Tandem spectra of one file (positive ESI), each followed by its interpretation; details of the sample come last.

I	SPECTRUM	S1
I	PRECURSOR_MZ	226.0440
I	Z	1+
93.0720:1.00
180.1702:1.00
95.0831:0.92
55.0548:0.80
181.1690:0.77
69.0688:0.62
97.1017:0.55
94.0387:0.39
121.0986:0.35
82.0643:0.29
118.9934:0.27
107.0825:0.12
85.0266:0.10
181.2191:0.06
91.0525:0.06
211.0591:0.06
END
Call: Unassigned. Retention 1278 s.

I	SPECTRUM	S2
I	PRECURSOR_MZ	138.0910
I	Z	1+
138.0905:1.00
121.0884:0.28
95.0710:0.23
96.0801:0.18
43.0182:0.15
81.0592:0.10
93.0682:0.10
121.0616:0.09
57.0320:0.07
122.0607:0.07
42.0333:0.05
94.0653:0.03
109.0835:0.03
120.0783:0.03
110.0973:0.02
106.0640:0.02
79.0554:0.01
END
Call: Likely formula C8H11NO ([M+H]+, ion C8H12NO+). Retention 1273 s.
Peak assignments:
m/z 138.0905 precursor
m/z 122.0607 C7H8NO+
m/z 121.0884 C8H11N+•
m/z 106.0640 C7H8N+
m/z 96.0801 C6H10N+
m/z 94.0653 C6H8N+
m/z 43.0182 C2H3O+
m/z 42.0333 C2H4N+

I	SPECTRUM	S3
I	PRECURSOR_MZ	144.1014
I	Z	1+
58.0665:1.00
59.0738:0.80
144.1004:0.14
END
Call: The ion is C7H14NO2+. Retention 1297 s.

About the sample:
Source: Homo sapiens
MS platform: 6545 Q-TOF LC/MS
Study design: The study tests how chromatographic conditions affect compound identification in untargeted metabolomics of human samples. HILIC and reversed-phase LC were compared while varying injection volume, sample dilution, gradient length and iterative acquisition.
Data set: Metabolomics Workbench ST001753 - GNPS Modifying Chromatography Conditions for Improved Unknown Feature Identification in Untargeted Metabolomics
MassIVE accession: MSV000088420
